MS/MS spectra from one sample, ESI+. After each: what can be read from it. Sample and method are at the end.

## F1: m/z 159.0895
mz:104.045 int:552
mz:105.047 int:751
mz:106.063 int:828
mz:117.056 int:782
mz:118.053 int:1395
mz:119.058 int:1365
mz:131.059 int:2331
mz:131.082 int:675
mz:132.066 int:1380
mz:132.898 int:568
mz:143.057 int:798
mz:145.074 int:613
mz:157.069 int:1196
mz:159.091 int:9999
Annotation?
Tentative composition C10H11N2+. A better scan would help confirm this. RT = 46 s

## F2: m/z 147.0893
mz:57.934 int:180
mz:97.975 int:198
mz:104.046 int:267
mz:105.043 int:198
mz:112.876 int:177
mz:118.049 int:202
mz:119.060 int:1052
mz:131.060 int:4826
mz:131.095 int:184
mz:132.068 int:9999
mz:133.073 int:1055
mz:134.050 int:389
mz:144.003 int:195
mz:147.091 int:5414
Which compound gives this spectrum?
Tentative composition C9H11N2+. A better scan would help confirm this. Estimated probability 0.52. RT = 56 s.
Fragment ions: 119.060 = C7H7N2+ (loss of C2H4); 131.060 = C8H7N2+ (loss of CH4); 147.091 = C9H11N2+ precursor
Possible structures for C9H10N2 [M+H]+ (probability): 28% 2-Ethylbenzimidazole, CCc1nc2ccccc2[nH]1; 72% not listed

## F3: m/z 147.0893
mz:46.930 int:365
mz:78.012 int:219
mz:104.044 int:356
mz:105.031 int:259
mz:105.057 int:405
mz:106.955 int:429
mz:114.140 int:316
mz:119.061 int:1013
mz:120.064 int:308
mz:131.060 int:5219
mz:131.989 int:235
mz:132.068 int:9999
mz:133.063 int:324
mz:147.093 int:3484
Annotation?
Formula candidates: C9H11N2+ (59% of fragment height). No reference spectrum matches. RT = 57 s

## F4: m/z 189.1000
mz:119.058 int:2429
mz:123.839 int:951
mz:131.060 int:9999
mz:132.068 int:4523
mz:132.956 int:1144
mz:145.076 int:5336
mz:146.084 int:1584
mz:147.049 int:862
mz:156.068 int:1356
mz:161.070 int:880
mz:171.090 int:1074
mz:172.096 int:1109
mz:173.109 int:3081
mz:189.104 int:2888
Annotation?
[M+H]+ of C11H12N2O; best candidate, uncertain: 4-(1H-benzimidazol-2-yl)butan-2-one, CC(=O)CCc1nc2ccccc2[nH]1. Estimated probability 0.58. RT = 62 s.
Fragment ions: 131.060 = C8H7N2+ (loss of C3H6O); 145.076 = C9H9N2+ (loss of C2H4O); 161.070 = C9H9N2O+ (loss of C2H4); 171.090 = C11H11N2+ (loss of H2O); 189.104 = C11H13N2O+ precursor
Possible structures for C11H12N2O [M+H]+ (probability): 58% 4-(1H-benzimidazol-2-yl)butan-2-one, CC(=O)CCc1nc2ccccc2[nH]1; 3% 3-methyl-3,4-dihydro-1H-[1,4]oxazino[4,3-a]benzimidazole, CC1Cn2c(nc3ccccc32)CO1; 39% not listed

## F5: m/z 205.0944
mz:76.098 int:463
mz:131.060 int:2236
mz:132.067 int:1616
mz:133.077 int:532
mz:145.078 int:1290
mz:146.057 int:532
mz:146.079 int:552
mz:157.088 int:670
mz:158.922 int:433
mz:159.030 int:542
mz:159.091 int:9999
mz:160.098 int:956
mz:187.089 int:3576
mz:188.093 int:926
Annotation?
C11H13N2O2+; most likely C11H12N2O2 as [M+H]+. No structure assigned. A better scan would help confirm this. Estimated probability 0.85. RT = 63 s.
Fragment ions: 131.060 = C8H7N2+ (loss of C3H6O2); 133.077 = C8H9N2+ (loss of C3H4O2); 159.091 = C10H11N2+ (loss of CH2O2)
Possible structures for C11H12N2O2 [M+H]+ (probability): 49% 4-(1H-benzimidazol-2-yl)butanoic acid, O=C(O)CCCc1nc2ccccc2[nH]1; 8% 4-(1H-pyrrolo[3,2-c]pyridin-4-yl)butanoic acid, O=C(O)CCCc1nccc2[nH]ccc12; 43% not listed

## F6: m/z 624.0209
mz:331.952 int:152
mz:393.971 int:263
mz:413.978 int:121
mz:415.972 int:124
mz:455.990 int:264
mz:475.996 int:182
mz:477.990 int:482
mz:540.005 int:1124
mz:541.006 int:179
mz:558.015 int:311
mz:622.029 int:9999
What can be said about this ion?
Likely inorganic or metal-containing ion. A better scan would help confirm this. Estimated probability 0.77. RT = 64 s

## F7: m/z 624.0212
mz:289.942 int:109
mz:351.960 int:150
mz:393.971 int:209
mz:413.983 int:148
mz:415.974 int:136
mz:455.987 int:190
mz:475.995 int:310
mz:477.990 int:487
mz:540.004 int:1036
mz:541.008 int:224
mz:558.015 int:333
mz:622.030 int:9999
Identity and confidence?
Likely inorganic or metal-containing ion. A better scan would help confirm this. Estimated probability 0.74. RT = 65 s

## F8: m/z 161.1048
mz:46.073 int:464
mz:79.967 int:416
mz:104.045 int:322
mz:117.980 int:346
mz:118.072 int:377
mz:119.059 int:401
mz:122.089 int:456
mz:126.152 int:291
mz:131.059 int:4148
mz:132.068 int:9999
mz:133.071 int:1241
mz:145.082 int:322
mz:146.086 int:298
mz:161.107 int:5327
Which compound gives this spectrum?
C10H13N2+; most likely C10H12N2 as [M+H]+. No structure assigned. A better scan would help confirm this. Estimated probability 0.91. RT = 106 s.
Fragment ions: 119.059 = C7H7N2+ (loss of C3H6); 131.059 = C8H7N2+ (loss of C2H6); 161.107 = C10H13N2+ precursor
Possible structures for C10H12N2 [M+H]+ (probability): 35% 2-propyl-1H-benzimidazole, CCCc1nc2ccccc2[nH]1; 65% not listed

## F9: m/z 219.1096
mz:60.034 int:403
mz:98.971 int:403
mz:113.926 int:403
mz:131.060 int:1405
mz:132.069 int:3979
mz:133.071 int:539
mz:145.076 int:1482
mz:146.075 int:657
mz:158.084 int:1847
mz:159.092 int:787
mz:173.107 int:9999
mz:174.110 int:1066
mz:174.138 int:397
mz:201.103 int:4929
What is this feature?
C12H15N2O2+; most likely C12H14N2O2 as [M+H]+. No structure assigned. Estimated probability 0.86. RT = 113 s.
Fragment ions: 131.060 = C8H7N2+ (loss of C4H8O2); 145.076 = C9H9N2+ (loss of C3H6O2); 159.092 = C10H11N2+ (loss of C2H4O2); 173.107 = C11H13N2+ (loss of CH2O2); 201.103 = C12H13N2O+ (loss of H2O)
Possible structures for C12H14N2O2 [M+H]+ (probability): 6% 5-(1H-benzimidazol-2-yl)pentanoic acid, O=C(O)CCCCc1nc2ccccc2[nH]1; 5% 3-(1H-benzimidazol-2-yl)-2,2-dimethylpropanoic acid, CC(C)(Cc1nc2ccccc2[nH]1)C(=O)O; 89% not listed

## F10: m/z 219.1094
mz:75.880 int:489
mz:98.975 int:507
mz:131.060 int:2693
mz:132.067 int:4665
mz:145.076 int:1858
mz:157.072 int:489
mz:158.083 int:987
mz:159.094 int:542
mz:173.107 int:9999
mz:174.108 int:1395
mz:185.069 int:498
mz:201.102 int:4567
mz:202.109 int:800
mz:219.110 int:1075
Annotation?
C12H15N2O2+; most likely C12H14N2O2 as [M+H]+. No structure assigned. Estimated probability 0.86. RT = 114 s.
Fragment ions: 131.060 = C8H7N2+ (loss of C4H8O2); 145.076 = C9H9N2+ (loss of C3H6O2); 173.107 = C11H13N2+ (loss of CH2O2); 201.102 = C12H13N2O+ (loss of H2O)
Possible structures for C12H14N2O2 [M+H]+ (probability): 6% 5-(1H-benzimidazol-2-yl)pentanoic acid, O=C(O)CCCCc1nc2ccccc2[nH]1; 5% 3-(1H-benzimidazol-2-yl)-2,2-dimethylpropanoic acid, CC(C)(Cc1nc2ccccc2[nH]1)C(=O)O; 89% not listed

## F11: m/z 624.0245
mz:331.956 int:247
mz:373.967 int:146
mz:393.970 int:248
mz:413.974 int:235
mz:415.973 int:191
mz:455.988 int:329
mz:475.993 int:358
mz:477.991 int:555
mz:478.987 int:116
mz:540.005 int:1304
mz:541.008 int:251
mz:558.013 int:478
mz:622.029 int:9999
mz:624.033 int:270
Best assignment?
Likely inorganic or metal-containing ion. A better scan would help confirm this. Estimated probability 0.67. RT = 126 s

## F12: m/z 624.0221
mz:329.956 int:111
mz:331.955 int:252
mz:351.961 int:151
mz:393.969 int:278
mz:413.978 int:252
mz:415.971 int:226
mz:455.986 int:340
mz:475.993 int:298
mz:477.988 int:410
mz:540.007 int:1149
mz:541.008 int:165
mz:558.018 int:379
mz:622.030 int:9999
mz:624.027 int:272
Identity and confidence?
Likely inorganic or metal-containing ion. A better scan would help confirm this. Estimated probability 0.70. RT = 128 s

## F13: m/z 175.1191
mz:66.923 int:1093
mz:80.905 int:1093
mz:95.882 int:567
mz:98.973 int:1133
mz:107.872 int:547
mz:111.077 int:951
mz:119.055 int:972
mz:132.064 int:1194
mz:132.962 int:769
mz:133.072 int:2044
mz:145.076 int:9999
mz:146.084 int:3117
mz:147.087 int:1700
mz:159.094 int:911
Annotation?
Losses from the precursor: C3H6 to 133.072. Small ions: 132.064 C5H10NO3+. Formula: undetermined. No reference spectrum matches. RT = 148 s

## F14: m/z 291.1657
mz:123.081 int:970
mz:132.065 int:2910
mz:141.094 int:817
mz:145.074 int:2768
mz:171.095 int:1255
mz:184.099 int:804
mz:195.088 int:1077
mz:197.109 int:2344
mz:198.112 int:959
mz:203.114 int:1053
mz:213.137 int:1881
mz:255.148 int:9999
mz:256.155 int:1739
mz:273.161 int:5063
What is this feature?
Tentative composition C16H23N2O3+. A better scan would help confirm this. Estimated probability 0.72. RT = 157 s.
Fragment ions: 123.081 = C8H11O+; 132.065 = C5H10NO3+; 184.099 = C9H14NO3+; 197.109 = C13H13N2+ (loss of C3H10O3); 213.137 = C14H17N2+ (loss of C2H6O3); 255.148 = C16H19N2O+ (loss of 2 H2O); 273.161 = C16H21N2O2+ (loss of H2O)

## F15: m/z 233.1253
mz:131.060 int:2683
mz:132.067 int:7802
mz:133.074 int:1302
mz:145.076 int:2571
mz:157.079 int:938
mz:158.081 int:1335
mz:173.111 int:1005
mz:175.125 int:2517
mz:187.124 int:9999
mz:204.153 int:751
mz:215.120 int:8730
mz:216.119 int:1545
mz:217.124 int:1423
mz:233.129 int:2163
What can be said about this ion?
[M+H]+ of C13H16N2O2; a weak lead is Pirmagrel, O=C(O)CCCCCc1cccc2cncn12 or something close to it. Estimated probability 0.60. RT = 162 s.
Fragment ions: 131.060 = C8H7N2+; 145.076 = C9H9N2+ (loss of C4H8O2); 175.125 = C11H15N2+ (loss of C2H2O2); 187.124 = C12H15N2+ (loss of CH2O2); 215.120 = C13H15N2O+ (loss of H2O); 233.129 = C13H17N2O2+ precursor
Possible structures for C13H16N2O2 [M+H]+ (probability): 48% Pirmagrel, O=C(O)CCCCCc1cccc2cncn12; 52% not listed

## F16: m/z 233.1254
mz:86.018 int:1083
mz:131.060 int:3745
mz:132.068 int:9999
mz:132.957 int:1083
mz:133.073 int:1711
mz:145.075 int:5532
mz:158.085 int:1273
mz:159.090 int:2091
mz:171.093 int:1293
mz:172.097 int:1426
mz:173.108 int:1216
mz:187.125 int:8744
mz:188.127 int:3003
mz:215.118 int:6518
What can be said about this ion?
[M+H]+ of C13H16N2O2; a weak lead is Pirmagrel, O=C(O)CCCCCc1cccc2cncn12 or something close to it. Estimated probability 0.58. RT = 163 s.
Fragment ions: 131.060 = C8H7N2+; 145.075 = C9H9N2+ (loss of C4H8O2); 159.090 = C10H11N2+ (loss of C3H6O2); 171.093 = C11H11N2+ (loss of C2H6O2); 173.108 = C11H13N2+ (loss of C2H4O2); 187.125 = C12H15N2+ (loss of CH2O2); 215.118 = C13H15N2O+ (loss of H2O)
Possible structures for C13H16N2O2 [M+H]+ (probability): 47% Pirmagrel, O=C(O)CCCCCc1cccc2cncn12; 53% not listed

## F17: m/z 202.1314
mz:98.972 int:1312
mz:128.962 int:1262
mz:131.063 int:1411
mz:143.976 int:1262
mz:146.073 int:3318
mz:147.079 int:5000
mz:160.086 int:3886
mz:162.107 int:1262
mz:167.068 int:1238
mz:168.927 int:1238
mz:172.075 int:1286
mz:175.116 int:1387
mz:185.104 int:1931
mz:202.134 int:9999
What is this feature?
Composition C12H16N3+; not identified further. A better scan would help confirm this. RT = 165 s

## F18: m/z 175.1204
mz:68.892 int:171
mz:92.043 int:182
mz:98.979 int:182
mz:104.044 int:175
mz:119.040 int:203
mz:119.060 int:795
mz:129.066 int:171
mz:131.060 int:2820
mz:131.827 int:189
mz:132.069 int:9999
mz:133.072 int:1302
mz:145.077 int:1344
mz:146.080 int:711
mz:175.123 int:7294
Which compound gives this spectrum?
Tentative composition C11H15N2+. A better scan would help confirm this. Estimated probability 0.58. RT = 170 s.
Fragment ions: 119.060 = C7H7N2+ (loss of C4H8); 131.060 = C8H7N2+ (loss of C3H8); 145.077 = C9H9N2+ (loss of C2H6); 175.123 = C11H15N2+ precursor
Possible structures for C11H14N2 [M+H]+ (probability): 44% 2-Butyl-1H-benzimidazole, CCCCc1nc2ccccc2[nH]1; 56% not listed

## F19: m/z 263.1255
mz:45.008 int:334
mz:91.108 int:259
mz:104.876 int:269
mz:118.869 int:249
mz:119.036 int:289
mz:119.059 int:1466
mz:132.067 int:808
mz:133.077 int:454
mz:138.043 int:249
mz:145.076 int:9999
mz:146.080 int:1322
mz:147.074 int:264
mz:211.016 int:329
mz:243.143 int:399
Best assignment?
Tentative composition C16H15N4+. A better scan would help confirm this. Estimated probability 0.66. RT = 171 s.
Fragment ions: 119.059 = C7H7N2+; 133.077 = C8H9N2+; 145.076 = C9H9N2+
Possible structures for C16H14N4 [M+H]+ (probability): 27% 2-[2-(1H-benzimidazol-2-yl)ethyl]-1H-benzimidazole, c1ccc2[nH]c(CCc3nc4ccccc4[nH]3)nc2c1; 73% not listed

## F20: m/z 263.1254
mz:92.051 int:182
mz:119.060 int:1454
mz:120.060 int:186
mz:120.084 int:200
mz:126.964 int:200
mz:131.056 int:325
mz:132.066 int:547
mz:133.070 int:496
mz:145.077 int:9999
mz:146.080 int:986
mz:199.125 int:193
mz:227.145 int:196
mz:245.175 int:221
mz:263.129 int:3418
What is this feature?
C16H15N4+; most likely C16H14N4 as [M+H]+. No structure assigned. Class: Benzimidazoles. A better scan would help confirm this. Estimated probability 0.89. RT = 174 s.
Fragment ions: 119.060 = C7H7N2+; 145.077 = C9H9N2+; 263.129 = C16H15N4+ precursor
Possible structures for C16H14N4 [M+H]+ (probability): 25% 2-[2-(1H-benzimidazol-2-yl)ethyl]-1H-benzimidazole, c1ccc2[nH]c(CCc3nc4ccccc4[nH]3)nc2c1; 75% not listed

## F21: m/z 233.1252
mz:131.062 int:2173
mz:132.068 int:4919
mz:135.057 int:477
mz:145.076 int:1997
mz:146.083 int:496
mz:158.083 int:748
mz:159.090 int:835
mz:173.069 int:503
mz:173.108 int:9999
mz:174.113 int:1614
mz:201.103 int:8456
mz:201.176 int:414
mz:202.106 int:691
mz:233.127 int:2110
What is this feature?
C13H17N2O2+; most likely C13H16N2O2 as [M+H]+. No structure assigned. Estimated probability 0.83. RT = 175 s.
Fragment ions: 131.062 = C8H7N2+; 135.057 = C7H7N2O+ (loss of C6H10O); 145.076 = C9H9N2+ (loss of C4H8O2); 159.090 = C10H11N2+ (loss of C3H6O2); 173.069 = C10H9N2O+ (loss of C3H8O); 173.108 = C11H13N2+ (loss of C2H4O2); 201.103 = C12H13N2O+ (loss of CH4O); 233.127 = C13H17N2O2+ precursor

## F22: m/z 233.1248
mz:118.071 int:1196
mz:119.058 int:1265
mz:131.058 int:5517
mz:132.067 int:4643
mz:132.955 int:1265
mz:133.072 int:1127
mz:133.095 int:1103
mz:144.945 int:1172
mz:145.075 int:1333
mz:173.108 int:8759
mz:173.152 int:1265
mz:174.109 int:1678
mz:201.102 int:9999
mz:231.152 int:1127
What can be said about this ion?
C13H17N2O2+; most likely C13H16N2O2 as [M+H]+. No structure assigned. A better scan would help confirm this. Estimated probability 0.91. RT = 176 s.
Fragment ions: 145.075 = C9H9N2+ (loss of C4H8O2); 173.108 = C11H13N2+ (loss of C2H4O2); 201.102 = C12H13N2O+ (loss of CH4O)
Possible structures for C13H16N2O2 [M+H]+ (probability): 12% methyl 5-(1H-benzimidazol-2-yl)pentanoate, COC(=O)CCCCc1nc2ccccc2[nH]1; 88% not listed

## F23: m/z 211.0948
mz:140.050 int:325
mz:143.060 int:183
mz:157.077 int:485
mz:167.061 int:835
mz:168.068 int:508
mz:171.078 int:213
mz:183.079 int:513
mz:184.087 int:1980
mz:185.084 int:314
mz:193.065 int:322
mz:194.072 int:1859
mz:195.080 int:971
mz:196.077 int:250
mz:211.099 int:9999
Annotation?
[M+H]+ of C12H10N4; a weak lead is 2,3-Phenazinediamine, Nc1cc2nc3ccccc3nc2cc1N or something close to it. A better scan would help confirm this. Estimated probability 0.51. RT = 180 s.
Fragment ions: 140.050 = C10H6N+ (loss of C2H5N3); 143.060 = C9H7N2+ (loss of C3H4N2); 157.077 = C10H9N2+ (loss of C2H2N2); 167.061 = C11H7N2+ (loss of CH4N2); 184.087 = C11H10N3+ (loss of HCN); 185.084 = C10H9N4+ (loss of C2H2); 194.072 = C12H8N3+ (loss of NH3); 211.099 = C12H11N4+ precursor
Possible structures for C12H10N4 [M+H]+ (probability): 39% 2,3-Phenazinediamine, Nc1cc2nc3ccccc3nc2cc1N; 4% phenazine-2,8-diamine, Nc1ccc2nc3ccc(N)cc3nc2c1; 4% phenazine-2,7-diamine, Nc1ccc2nc3cc(N)ccc3nc2c1; 3% phenazine-1,3-diamine, Nc1cc(N)c2nc3ccccc3nc2c1; 50% not listed

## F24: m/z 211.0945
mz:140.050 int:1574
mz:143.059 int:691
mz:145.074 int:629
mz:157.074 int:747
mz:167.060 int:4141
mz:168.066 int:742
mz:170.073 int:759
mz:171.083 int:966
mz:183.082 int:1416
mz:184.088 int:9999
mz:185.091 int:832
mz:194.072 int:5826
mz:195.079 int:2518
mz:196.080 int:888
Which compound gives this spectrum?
[M+H]+ of C12H10N4; a weak lead is 2,3-Phenazinediamine, Nc1cc2nc3ccccc3nc2cc1N or something close to it. Class: Diazanaphthalenes. A better scan would help confirm this. Estimated probability 0.51. RT = 181 s.
Fragment ions: 140.050 = C10H6N+ (loss of C2H5N3); 143.059 = C9H7N2+ (loss of C3H4N2); 145.074 = C9H9N2+ (loss of C3H2N2); 167.060 = C11H7N2+ (loss of CH4N2); 170.073 = C10H8N3+ (loss of C2H3N); 184.088 = C11H10N3+ (loss of HCN); 194.072 = C12H8N3+ (loss of NH3)
Possible structures for C12H10N4 [M+H]+ (probability): 39% 2,3-Phenazinediamine, Nc1cc2nc3ccccc3nc2cc1N; 4% phenazine-2,8-diamine, Nc1ccc2nc3ccc(N)cc3nc2c1; 4% phenazine-2,7-diamine, Nc1ccc2nc3cc(N)ccc3nc2c1; 3% phenazine-1,3-diamine, Nc1cc(N)c2nc3ccccc3nc2c1; 50% not listed

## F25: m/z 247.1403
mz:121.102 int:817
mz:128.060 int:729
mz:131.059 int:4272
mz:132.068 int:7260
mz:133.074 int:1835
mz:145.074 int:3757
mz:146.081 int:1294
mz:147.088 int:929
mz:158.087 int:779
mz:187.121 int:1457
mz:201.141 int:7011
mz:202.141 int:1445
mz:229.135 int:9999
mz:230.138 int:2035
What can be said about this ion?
Tentative composition C14H19N2O2+. Estimated probability 0.75. RT = 185 s.
Fragment ions: 121.102 = C9H13+; 131.059 = C8H7N2+; 187.121 = C12H15N2+ (loss of C2H4O2); 201.141 = C13H17N2+ (loss of CH2O2); 229.135 = C14H17N2O+ (loss of H2O)

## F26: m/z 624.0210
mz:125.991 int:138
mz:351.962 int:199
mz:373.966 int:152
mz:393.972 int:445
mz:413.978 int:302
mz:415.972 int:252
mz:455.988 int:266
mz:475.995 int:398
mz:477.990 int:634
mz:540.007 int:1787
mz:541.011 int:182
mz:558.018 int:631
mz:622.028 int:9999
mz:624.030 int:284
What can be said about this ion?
Likely inorganic or metal-containing ion. A better scan would help confirm this. Estimated probability 0.75. RT = 189 s

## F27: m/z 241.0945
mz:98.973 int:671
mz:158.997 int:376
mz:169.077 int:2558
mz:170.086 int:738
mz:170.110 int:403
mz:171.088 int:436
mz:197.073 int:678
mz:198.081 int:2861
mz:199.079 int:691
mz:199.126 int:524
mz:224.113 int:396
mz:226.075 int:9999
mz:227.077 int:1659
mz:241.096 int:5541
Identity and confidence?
C14H13N2O2+; most likely C14H12N2O2 as [M+H]+. No structure assigned. A better scan would help confirm this. Estimated probability 0.77. RT = 192 s.
Fragment ions: 169.077 = C11H9N2+ (loss of C3H4O2); 241.096 = C14H13N2O2+ precursor

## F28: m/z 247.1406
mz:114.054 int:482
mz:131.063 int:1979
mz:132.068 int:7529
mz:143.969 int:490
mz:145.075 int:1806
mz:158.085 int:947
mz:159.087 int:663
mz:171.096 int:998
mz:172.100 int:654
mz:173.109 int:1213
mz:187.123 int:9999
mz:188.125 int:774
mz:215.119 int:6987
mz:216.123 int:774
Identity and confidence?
Tentative composition C14H19N2O2+. Estimated probability 0.72. RT = 194 s.
Fragment ions: 114.054 = C5H8NO2+; 145.075 = C9H9N2+; 173.109 = C11H13N2+ (loss of C3H6O2); 187.123 = C12H15N2+ (loss of C2H4O2); 215.119 = C13H15N2O+ (loss of CH4O)

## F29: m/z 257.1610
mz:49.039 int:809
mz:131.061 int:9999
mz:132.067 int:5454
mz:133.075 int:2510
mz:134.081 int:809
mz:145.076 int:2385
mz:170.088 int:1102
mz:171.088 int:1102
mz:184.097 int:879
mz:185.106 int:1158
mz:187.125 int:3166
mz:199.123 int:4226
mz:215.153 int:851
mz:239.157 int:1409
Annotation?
Tentative composition C16H21N2O+. A better scan would help confirm this. Estimated probability 0.78. RT = 195 s.
Fragment ions: 131.061 = C8H7N2+; 133.075 = C8H9N2+; 145.076 = C9H9N2+; 185.106 = C12H13N2+ (loss of C4H8O); 187.125 = C12H15N2+ (loss of C4H6O); 199.123 = C13H15N2+ (loss of C3H6O); 215.153 = C14H19N2+ (loss of C2H2O); 239.157 = C16H19N2+ (loss of H2O)

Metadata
MS platform: impact
Sample: method: injection 20 uL; material: sea surface water; extract: C18 solid-phase filter
Study: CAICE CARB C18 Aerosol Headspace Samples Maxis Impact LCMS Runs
